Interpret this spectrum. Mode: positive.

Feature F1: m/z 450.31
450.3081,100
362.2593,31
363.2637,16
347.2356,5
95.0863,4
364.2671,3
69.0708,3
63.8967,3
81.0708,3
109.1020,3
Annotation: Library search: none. No formula scored well. Fragments with one fitting formula: 109.1020 C8H13+, 95.0863 C7H11+. Retention time: 444 s.

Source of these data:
Species: Euphorbiaceae
Acquired on: Q-Exactive Plus
Preparation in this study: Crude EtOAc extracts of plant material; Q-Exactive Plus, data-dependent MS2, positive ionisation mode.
This injection: material: plant crude extract; method: Q-Exactive Plus, ddMS2, positive mode; extract: ethyl acetate; setting: New Caledonia
Project: New Caledonian Euphorbiaceae part1
